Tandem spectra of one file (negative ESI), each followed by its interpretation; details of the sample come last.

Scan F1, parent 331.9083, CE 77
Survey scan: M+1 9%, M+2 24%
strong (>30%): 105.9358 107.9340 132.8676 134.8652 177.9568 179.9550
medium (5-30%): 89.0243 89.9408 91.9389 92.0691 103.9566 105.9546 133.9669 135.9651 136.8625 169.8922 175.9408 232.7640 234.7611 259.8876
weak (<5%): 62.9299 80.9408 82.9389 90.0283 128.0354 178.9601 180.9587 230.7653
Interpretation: Reads as inorganic or metal-containing ion. It comes off at 605 s.

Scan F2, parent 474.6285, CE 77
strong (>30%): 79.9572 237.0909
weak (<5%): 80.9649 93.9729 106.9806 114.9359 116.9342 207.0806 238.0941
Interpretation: Reads as inorganic or metal-containing ion. The spectrum may be mixed. It comes off at 606 s.

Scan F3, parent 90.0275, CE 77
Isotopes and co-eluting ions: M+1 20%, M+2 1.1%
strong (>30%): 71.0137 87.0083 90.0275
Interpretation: Best ion formula, uncertain: C3H5O3-. What was isolated is the M+1 isotope of that ion. It comes off at 607 s.

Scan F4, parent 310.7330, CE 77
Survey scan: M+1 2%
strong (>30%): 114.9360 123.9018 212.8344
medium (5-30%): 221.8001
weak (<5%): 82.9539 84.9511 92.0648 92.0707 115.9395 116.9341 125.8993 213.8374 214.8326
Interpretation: Reads as inorganic or metal-containing ion. It comes off at 609 s.

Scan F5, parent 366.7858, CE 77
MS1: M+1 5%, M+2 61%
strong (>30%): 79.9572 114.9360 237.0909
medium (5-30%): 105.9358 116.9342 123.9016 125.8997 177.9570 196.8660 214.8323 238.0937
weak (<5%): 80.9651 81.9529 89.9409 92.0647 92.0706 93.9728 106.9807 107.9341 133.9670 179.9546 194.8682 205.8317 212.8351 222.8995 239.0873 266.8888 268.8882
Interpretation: Reads as inorganic or metal-containing ion. It comes off at 609 s.

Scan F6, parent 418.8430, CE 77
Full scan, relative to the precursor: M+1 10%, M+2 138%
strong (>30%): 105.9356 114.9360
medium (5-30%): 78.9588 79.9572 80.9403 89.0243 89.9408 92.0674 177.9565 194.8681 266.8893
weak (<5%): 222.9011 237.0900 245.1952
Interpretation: Reads as inorganic or metal-containing ion. It comes off at 610 s.

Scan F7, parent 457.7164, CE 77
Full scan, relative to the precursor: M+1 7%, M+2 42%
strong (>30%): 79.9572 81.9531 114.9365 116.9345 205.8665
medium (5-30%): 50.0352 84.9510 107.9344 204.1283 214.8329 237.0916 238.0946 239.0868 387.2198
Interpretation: Reads as inorganic or metal-containing ion. It comes off at 610 s.

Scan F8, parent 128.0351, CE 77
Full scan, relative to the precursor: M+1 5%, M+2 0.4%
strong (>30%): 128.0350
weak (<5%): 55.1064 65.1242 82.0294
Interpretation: Composition C5H6NO3-; not identified further. This scan alone may not settle the call. It comes off at 612 s.

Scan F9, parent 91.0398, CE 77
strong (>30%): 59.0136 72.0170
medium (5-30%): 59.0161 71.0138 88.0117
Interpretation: [M-H]- of C3H8O3, probably Glycerol, OCC(O)CO. Likely class: Organooxygen compounds. The spectrum may be mixed. It comes off at 612 s.
Peak assignments: m/z 59.0136 C2H3O2- (CH4O lost)
Ranked candidates for C3H8O3 [M-H]-: Glycerol, OCC(O)CO 0.81 | something else 0.19

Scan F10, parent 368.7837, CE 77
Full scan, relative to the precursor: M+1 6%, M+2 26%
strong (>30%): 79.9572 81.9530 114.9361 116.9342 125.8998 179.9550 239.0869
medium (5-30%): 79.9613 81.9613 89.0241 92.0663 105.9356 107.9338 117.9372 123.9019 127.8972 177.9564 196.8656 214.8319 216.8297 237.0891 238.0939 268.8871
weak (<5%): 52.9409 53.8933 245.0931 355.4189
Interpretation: Reads as inorganic or metal-containing ion. It comes off at 613 s.

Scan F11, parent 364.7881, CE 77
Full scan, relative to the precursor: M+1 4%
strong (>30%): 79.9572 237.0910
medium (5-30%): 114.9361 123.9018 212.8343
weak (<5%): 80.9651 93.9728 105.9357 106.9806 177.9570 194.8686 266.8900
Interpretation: Reads as inorganic or metal-containing ion. It comes off at 614 s.

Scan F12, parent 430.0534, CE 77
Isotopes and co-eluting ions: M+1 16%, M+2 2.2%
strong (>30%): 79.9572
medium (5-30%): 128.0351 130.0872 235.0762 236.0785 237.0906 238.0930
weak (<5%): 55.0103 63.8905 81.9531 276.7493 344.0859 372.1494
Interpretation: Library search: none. Tentative formulas, best first: C19H16N3O5S2- (score 0.43, explains 63%). It comes off at 614 s.

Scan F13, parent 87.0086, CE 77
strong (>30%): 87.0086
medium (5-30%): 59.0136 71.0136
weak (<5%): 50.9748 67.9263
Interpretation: C3H3O3-; most likely C3H4O3 as [M-H]-. No structure assigned. It comes off at 616 s.

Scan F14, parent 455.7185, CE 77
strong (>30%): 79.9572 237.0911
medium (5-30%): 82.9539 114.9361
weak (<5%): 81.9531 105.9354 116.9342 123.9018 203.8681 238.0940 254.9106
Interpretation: Reads as inorganic or metal-containing ion. The spectrum may be mixed. It comes off at 618 s.

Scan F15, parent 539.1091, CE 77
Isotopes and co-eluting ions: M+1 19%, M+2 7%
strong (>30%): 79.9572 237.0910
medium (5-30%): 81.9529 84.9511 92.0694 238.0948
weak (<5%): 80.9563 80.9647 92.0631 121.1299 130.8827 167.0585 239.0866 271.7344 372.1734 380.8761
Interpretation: Reads as inorganic or metal-containing ion. It comes off at 619 s.

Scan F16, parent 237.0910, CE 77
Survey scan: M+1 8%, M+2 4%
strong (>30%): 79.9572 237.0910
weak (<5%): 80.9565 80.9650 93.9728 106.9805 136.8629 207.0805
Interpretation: Likely 4-(2-Hydroxyethyl)-1-piperazineethanesulfonic acid, O=S(=O)(O)CCN1CCN(CCO)CC1 or a close isomer (C8H18N2O4S, [M-H]-). Likely class: Diazinanes. It comes off at 621 s.
Ranked candidates for C8H18N2O4S [M-H]-: 4-(2-Hydroxyethyl)-1-piperazineethanesulfonic acid, O=S(=O)(O)CCN1CCN(CCO)CC1 0.47 | something else 0.53

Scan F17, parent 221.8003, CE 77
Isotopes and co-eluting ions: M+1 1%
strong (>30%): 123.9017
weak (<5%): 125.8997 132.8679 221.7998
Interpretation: Reads as inorganic or metal-containing ion. It comes off at 621 s.

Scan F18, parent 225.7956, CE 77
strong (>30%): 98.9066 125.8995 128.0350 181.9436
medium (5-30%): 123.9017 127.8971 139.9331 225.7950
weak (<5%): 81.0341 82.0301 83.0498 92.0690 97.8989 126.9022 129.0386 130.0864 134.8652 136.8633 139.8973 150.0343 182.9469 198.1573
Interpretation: Reads as inorganic or metal-containing ion. The spectrum may be mixed. It comes off at 621 s.

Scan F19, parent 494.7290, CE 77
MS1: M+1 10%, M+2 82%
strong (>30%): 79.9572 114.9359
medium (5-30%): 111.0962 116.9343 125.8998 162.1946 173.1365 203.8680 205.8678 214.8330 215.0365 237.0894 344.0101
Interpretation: Reads as inorganic or metal-containing ion. It comes off at 623 s.

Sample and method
Mass spectrometer: Thermo Q Exactive Orbitrap
Preparation in this study: Cells quenched with liquid nitrogen, extracted with ice-cold methanol by freeze/thaw cycles, dried and resuspended. ZIC-pHILIC HILIC on Dionex 3000 with Q Exactive Orbitrap, positive/negative polarity switching, full scan.
Sample: run type: pooled QC; method: MS/MS negative mode; material: Cultured cells; chromatography: HILIC; SeQuant ZIC-pHILIC (150 x 4.2 mm, 5 um)
Project: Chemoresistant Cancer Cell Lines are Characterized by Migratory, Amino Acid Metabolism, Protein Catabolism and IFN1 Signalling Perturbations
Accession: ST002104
